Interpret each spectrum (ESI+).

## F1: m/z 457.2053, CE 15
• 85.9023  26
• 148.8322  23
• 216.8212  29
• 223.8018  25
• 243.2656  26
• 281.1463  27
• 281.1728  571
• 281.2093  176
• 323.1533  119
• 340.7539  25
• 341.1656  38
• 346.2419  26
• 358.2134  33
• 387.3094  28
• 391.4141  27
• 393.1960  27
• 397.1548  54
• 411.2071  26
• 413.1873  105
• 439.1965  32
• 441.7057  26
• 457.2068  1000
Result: Precursor loses C6H8O6 to 281.1728. Fragment formulas: 281.2093 C15H30NaO3+, 281.1728 C14H26NaO4+. Tentative composition C20H34NaO10+.

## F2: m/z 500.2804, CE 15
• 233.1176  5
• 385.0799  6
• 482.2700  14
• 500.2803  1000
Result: Precursor loses H2O to 482.2700. Peaks explained: 482.2700 C32H36NO3+, 233.1176 C14H17O3+. Tentative composition C32H38NO4+.

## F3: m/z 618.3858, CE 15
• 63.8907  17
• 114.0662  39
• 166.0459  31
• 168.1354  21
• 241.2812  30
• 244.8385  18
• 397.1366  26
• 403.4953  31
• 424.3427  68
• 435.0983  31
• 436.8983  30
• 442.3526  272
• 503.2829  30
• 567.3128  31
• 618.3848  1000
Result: Precursor loses C6H8O6 to 442.3526. Small ions: 114.0662 C4H8N3O+. No confident formula. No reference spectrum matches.

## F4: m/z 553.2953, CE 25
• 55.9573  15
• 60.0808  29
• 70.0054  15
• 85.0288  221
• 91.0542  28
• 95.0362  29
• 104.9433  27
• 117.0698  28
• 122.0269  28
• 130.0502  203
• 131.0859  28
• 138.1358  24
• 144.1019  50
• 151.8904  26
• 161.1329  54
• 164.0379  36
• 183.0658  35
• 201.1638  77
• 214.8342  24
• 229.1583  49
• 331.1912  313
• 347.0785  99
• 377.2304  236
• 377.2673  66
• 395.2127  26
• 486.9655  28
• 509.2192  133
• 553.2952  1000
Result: Small ions: 161.1329 C12H17+, 130.0502 C5H8NO3+, 85.0288 C4H5O2+. No confident formula. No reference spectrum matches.

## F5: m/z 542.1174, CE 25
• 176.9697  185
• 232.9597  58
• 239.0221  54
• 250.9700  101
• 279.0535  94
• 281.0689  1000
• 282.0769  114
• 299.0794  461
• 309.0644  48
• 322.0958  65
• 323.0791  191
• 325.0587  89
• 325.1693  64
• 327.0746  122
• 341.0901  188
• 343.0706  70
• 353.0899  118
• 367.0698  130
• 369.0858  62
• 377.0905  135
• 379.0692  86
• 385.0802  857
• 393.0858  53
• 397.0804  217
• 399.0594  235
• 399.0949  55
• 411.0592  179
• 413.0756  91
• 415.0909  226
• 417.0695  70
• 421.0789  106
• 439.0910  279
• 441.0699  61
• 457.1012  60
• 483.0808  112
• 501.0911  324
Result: Candidate ion formulas, none certain: C26H21N3NaO9+ (score 0.19, explains 92%); C23H25KN3O10+ (score 0.09, explains 100%). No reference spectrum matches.

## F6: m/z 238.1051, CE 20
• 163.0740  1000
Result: Precursor loses C2H5NO2 to 163.0740. Tentative composition C10H17NNaO4+.

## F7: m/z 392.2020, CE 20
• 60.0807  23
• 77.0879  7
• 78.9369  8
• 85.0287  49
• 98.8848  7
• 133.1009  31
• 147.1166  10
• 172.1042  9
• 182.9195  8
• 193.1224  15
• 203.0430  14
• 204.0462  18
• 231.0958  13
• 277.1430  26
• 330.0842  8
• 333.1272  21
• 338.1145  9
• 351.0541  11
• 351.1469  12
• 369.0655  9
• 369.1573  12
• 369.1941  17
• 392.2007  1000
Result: Small ions: 147.1166 C11H15+, 85.0287 C4H5O2+, 60.0807 C3H10N+. No confident formula. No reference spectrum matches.

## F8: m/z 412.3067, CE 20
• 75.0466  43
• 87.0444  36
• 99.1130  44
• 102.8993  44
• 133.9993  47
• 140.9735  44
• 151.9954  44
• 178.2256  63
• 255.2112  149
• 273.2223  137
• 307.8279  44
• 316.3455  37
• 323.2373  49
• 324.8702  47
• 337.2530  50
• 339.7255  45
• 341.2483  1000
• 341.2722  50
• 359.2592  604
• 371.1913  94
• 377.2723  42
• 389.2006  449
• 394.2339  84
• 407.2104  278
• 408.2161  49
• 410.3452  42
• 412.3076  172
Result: Fragments: 359.2592 C23H35O3+, 341.2483 C23H33O2+, 323.2373 C23H31O+. [M+NH4]+ of C23H38O5; a weak lead is Norcholic acid, CC(CC(=O)O)C1CCC2C3C(O)CC4CC(O)CCC4(C)C3CC(O)C12C or something close to it. Likely class: Steroids and steroid derivatives.
Ranked candidates for C23H38O5 [M+NH4]+: Noravicholic acid, CC(CC(=O)O)C1C(O)CC2C3C(O)CC4CC(O)CCC4(C)C3CCC21C 9%; Norcholic acid, CC(CC(=O)O)C1CCC2C3C(O)CC4CC(O)CCC4(C)C3CC(O)C12C 7%; something else 84%

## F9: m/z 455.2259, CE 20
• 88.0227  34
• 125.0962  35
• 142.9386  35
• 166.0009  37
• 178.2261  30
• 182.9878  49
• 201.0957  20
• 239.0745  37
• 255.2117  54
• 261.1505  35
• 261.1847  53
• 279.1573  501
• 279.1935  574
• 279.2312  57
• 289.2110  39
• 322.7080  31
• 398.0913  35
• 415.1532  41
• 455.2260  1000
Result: Precursor loses C6H8O6 to 279.1935. Likely formula C21H36O9 ([M+Na]+, ion C21H36NaO9+).

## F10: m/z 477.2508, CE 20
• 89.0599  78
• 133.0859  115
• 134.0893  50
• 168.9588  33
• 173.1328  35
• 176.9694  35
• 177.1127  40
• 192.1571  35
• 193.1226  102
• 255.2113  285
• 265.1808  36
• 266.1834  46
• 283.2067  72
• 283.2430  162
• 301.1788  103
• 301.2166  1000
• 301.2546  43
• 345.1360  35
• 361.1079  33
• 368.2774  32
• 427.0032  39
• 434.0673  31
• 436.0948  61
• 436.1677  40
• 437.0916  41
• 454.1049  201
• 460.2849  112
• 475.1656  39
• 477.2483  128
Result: Small ions: 133.0859 C6H13O3+, 89.0599 C4H9O2+. No confident formula. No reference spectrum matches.

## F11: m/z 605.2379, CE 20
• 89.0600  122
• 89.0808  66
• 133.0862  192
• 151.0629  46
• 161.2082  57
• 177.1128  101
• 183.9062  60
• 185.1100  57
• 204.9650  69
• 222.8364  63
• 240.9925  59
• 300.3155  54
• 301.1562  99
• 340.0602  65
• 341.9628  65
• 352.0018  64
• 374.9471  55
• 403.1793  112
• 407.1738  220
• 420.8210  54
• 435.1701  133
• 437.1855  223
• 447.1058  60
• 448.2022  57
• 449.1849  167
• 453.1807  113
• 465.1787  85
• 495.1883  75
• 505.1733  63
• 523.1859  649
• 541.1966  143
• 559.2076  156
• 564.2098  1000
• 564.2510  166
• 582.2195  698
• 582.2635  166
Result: Tentative composition C33H34N4NaO6+.

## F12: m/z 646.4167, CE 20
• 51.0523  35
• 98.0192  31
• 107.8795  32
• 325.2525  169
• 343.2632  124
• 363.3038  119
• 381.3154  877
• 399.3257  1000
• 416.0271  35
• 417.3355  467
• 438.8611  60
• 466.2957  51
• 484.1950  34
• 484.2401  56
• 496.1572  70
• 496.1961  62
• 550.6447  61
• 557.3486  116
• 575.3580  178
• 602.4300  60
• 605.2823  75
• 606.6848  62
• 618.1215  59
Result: Fragment formulas: 575.3580 C33H51O8+, 557.3486 C33H49O7+, 343.2632 C23H35O2+, 325.2525 C23H33O+. Likely formula C33H56O11 ([M+NH4]+, ion C33H60NO11+).

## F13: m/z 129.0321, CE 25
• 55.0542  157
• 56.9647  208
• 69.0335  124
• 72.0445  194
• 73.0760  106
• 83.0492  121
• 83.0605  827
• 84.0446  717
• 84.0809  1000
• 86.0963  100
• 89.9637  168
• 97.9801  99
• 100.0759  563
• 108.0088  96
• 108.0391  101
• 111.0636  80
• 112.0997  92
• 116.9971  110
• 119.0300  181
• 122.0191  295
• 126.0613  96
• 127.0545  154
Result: Small ions: 55.0542 C4H7+. No confident formula. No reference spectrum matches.

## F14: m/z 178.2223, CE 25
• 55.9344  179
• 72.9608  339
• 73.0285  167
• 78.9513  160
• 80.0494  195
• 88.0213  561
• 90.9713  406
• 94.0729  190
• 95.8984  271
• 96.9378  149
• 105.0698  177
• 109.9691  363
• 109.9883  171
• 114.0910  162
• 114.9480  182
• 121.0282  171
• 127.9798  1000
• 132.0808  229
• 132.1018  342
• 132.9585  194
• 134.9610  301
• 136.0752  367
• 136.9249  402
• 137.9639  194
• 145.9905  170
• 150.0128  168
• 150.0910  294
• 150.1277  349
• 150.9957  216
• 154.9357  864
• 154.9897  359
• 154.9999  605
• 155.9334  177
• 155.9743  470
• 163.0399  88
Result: No confident formula. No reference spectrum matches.

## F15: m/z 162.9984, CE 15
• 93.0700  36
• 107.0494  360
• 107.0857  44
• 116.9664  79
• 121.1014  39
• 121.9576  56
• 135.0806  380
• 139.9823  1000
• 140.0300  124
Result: Likely inorganic or metal-containing ion.

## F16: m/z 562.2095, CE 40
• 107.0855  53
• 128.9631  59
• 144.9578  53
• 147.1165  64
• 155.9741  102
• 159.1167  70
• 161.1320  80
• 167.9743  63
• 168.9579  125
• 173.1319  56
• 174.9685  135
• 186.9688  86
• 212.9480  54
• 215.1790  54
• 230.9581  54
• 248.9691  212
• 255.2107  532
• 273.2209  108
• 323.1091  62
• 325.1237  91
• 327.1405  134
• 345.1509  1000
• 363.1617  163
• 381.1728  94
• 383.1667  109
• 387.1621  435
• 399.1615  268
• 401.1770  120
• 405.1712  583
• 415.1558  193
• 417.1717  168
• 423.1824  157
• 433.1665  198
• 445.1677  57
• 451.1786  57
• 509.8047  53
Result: Precursor loses C5H7NO3 to 433.1665. Small ions: 159.1167 C12H15+, 107.0855 C8H11+. No confident formula. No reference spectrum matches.

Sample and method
Species named by the depositors: Homo sapiens
Project: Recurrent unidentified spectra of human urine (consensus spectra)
